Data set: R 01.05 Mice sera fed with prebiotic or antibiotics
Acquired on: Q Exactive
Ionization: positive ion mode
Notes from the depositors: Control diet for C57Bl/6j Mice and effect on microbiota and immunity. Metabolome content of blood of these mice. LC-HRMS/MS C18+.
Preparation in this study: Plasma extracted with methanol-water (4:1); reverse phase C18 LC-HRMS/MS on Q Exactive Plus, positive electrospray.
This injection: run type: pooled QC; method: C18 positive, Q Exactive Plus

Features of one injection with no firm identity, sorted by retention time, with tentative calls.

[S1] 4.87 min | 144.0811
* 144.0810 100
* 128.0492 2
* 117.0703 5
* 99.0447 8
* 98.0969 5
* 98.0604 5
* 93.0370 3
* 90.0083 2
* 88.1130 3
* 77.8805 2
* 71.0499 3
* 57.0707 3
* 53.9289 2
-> Mass differences fit HCN to 117.0703. Tentative composition C10H10N+. A better scan would help confirm this.

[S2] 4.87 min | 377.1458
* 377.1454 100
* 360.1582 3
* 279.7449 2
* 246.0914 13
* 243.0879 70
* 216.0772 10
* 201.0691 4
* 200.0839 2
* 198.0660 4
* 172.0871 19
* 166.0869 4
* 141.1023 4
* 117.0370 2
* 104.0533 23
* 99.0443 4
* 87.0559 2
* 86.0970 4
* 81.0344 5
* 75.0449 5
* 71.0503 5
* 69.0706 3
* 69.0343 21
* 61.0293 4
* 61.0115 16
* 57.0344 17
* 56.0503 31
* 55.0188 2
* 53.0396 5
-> Main product ions: 172.0871 C10H10N3+, 69.0343 C4H5O+, 57.0344 C3H5O+, 56.0503 C3H6N+. Tentatively Riboflavin, Cc1cc2nc3c(=O)[nH]c(=O)nc-3n(CC(O)C(O)C(O)CO)c2cc1C (C17H20N4O6, [M+H]+). (p = 0.63).
Chance of each structure for C17H20N4O6 [M+H]+: 63% Riboflavin, Cc1cc2nc3c(=O)[nH]c(=O)nc-3n(CC(O)C(O)C(O)CO)c2cc1C; 12% Cc1cc2nc3[nH]c(=O)n(CC(O)C(O)C(O)CO)c(=O)c3nc2cc1C; 9% Cc1cc2nc(-c3nnco3)c(=O)n(CC(O)C(O)C(O)CO)c2cc1C; 5% Cc1cccc2c1nc1c(=O)n(C)c(=O)nc-1n2CC(O)C(O)C(O)CO; 11% something else

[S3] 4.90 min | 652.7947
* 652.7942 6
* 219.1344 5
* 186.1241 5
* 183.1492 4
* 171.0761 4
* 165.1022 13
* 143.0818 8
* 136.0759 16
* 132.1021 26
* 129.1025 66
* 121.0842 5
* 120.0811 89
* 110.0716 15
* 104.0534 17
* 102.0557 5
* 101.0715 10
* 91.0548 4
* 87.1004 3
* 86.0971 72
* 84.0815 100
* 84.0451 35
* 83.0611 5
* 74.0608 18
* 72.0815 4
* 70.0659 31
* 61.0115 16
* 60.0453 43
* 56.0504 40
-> By mass alone: 120.0811 C8H10N+, 86.0971 C5H12N+, 84.0815 C5H10N+. No formula scored well. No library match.

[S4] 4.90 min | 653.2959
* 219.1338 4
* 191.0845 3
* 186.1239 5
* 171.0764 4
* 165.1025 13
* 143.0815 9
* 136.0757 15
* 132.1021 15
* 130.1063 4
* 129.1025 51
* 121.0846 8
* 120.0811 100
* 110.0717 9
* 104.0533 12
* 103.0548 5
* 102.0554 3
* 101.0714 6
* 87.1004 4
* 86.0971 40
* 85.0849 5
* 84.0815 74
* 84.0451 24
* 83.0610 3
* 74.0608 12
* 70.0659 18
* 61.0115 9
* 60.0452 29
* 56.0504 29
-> By mass alone: 120.0811 C8H10N+, 86.0971 C5H12N+, 84.0815 C5H10N+. No formula scored well. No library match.

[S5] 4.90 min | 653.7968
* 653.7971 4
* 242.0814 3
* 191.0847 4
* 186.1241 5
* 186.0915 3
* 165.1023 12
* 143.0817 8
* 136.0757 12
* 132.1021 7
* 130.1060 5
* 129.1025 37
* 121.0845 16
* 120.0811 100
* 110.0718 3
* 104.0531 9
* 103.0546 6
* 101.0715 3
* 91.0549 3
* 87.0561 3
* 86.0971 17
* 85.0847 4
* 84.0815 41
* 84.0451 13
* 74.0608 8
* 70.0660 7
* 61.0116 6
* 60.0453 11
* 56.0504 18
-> By mass alone: 120.0811 C8H10N+, 84.0815 C5H10N+, 56.0504 C3H6N+. No formula scored well. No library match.

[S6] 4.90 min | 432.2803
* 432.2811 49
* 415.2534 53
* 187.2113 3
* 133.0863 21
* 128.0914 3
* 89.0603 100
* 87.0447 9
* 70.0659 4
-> Fragments: 133.0863 C6H13O3+, 89.0603 C4H9O2+, 87.0447 C4H7O2+. Likely Nonaethylene glycol, OCCOCCOCCOCCOCCOCCOCCOCCOCCO (C18H38O10, [M+NH4]+). Likely class: Organooxygen compounds. (p = 0.85).
Chance of each structure for C18H38O10 [M+NH4]+: 85% Nonaethylene glycol, OCCOCCOCCOCCOCCOCCOCCOCCOCCO; 15% something else

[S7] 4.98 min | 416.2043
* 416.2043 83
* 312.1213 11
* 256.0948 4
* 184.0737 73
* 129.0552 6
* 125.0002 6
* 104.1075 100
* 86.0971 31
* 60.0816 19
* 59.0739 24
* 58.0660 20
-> A weak lead: LPC 8:0;O2, C16H34NO9P, [M+H]+. (p = 0.62)

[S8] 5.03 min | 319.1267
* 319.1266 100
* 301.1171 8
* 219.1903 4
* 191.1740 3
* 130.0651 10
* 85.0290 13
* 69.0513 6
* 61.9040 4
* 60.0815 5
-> Mass differences fit H2O to 301.1171. C14H20N2NaO5+; most likely C14H20N2O5 as [M+Na]+. No structure assigned. Another ion of the same compound would help confirm this. (p = 0.71)

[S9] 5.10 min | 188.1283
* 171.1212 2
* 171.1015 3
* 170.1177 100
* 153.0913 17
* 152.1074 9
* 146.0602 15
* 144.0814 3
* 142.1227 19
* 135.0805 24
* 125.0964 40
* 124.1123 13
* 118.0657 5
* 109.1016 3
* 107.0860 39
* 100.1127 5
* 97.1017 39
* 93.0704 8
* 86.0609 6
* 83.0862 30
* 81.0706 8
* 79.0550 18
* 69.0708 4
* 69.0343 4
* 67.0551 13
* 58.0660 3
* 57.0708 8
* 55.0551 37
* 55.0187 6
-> Mass differences fit H2O to 170.1177, H2O + NH3 to 153.0913, CH2O2 to 142.1227, CH2O2 + H2O to 124.1123. Assigned ions: 170.1177 C9H16NO2+, 125.0964 C8H13O+. Tentatively 9-amino-9-oxononanoic acid, NC(=O)CCCCCCCC(=O)O (C9H17NO3, [M+H]+). Likely class: Fatty Acyls. (p = 0.51).
Chance of each structure for C9H17NO3 [M+H]+: 51% 9-amino-9-oxononanoic acid, NC(=O)CCCCCCCC(=O)O; 7% 8-amino-7-oxononanoic acid, CC(N)C(=O)CCCCCC(=O)O; 5% 8-amino-2-methyl-8-oxooctanoic acid, CC(CCCCCC(N)=O)C(=O)O; 37% something else

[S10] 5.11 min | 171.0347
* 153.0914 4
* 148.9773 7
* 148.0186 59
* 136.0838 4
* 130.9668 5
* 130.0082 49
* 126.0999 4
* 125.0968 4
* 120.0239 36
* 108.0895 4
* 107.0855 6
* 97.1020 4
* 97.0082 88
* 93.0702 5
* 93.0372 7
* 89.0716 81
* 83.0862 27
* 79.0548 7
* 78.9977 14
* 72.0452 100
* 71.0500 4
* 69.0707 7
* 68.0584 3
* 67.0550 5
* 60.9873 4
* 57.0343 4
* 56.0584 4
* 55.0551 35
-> By mass alone: 93.0702 C7H9+, 55.0551 C4H7+. No formula scored well. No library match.

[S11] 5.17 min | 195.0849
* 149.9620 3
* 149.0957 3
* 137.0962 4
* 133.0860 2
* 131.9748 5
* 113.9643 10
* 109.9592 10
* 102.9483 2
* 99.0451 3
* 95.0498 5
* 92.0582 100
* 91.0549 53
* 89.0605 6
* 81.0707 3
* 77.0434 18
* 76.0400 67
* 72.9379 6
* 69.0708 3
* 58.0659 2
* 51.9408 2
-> By mass alone: 95.0498 C6H7O+, 91.0549 C7H7+, 76.0400 C2H6NO2+. No formula scored well. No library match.

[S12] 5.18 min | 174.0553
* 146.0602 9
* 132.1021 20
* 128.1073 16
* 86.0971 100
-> Ion formula C10H8NO2+; adduct and structure open. A better scan would help confirm this. Much of the strong signal is not assigned to this ion.

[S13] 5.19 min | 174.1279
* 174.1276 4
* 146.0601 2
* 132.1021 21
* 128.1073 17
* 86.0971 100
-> Ion formula C12H16N+; adduct and structure open. A better scan would help confirm this. (p = 0.98).
Chance of each structure for C12H15N [M+H]+: 17% 2,2,4-Trimethyl-1,2-dihydroquinoline, CC1=CC(C)(C)Nc2ccccc21; 83% something else

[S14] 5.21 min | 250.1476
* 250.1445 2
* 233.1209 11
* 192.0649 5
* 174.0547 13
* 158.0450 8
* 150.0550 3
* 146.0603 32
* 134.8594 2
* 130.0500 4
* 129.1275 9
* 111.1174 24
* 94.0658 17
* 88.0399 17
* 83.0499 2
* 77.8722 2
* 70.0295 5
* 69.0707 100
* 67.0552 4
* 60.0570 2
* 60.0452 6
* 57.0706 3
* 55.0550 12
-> Tentative composition C11H24NO3S+. (p = 0.59).
Chance of each structure for C11H23NO3S [M+H]+: 38% 2-amino-3-(8-hydroxyoctylsulfanyl)propanoic acid, NC(CSCCCCCCCCO)C(=O)O; 62% something else

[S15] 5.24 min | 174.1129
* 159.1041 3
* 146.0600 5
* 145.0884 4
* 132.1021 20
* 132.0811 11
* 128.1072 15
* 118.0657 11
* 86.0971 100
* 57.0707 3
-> Mass differences fit C2H2O to 132.1021, CH2O2 to 128.1072. Fragments: 132.1021 C6H14NO2+, 128.1072 C7H14NO+, 86.0971 C5H12N+. Tentatively N-acetyl-l-leucine, CC(=O)NC(CC(C)C)C(=O)O or a related isomer (C8H15NO3, [M+H]+). Likely class: Carboxylic acids and derivatives. (p = 0.61).
Chance of each structure for C8H15NO3 [M+H]+: 61% N-acetyl-l-leucine, CC(=O)NC(CC(C)C)C(=O)O; 6% N-Acetyl-allo-isoleucine, CCC(C)C(NC(C)=O)C(=O)O; 6% N-acetyl-d-norleucine, CCCCC(NC(C)=O)C(=O)O; 27% something else

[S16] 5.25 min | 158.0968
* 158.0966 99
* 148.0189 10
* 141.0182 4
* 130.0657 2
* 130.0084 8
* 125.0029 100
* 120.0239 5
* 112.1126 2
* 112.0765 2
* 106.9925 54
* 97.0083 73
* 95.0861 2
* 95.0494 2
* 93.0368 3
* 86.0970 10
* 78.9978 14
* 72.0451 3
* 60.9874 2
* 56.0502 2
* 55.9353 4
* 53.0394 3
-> Tentative composition C11H12N+. May be an in-source fragment. Much of the strong signal is not assigned to this ion.

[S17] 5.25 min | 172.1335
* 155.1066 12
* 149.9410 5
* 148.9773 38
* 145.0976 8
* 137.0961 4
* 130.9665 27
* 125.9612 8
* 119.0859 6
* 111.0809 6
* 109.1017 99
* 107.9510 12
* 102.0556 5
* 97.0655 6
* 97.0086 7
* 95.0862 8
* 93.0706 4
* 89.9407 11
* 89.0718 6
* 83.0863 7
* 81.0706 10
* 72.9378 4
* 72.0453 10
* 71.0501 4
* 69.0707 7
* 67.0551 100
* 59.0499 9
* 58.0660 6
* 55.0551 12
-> Mass differences fit NH3 to 155.1066, C3H9NO2 to 81.0706. Peaks explained: 109.1017 C8H13+, 67.0551 C5H7+. C9H18NO2+; most likely C9H14O2 as [M+NH4]+. No structure assigned. (p = 0.81)

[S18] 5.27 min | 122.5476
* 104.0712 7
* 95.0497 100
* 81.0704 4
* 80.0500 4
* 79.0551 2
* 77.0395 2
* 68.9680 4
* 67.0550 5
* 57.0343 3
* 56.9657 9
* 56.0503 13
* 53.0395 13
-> No formula scored well. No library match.

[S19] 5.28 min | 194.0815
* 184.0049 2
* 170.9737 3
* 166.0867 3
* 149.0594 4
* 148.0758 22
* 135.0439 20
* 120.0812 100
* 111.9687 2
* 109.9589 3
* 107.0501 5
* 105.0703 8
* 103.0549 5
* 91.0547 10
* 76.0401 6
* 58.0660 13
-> Mass differences fit CH2O2 to 148.0758, C2H2O3 to 120.0812. Main product ions: 148.0758 C9H10NO+, 120.0812 C8H10N+. Tentatively Phenylacetylglycine, O=C(O)CNC(=O)Cc1ccccc1 (C10H11NO3, [M+H]+). (p = 0.62).
Chance of each structure for C10H11NO3 [M+H]+: 62% Phenylacetylglycine, O=C(O)CNC(=O)Cc1ccccc1; 8% N-Formyl-phenylalanine, O=CNC(Cc1ccccc1)C(=O)O; 30% something else
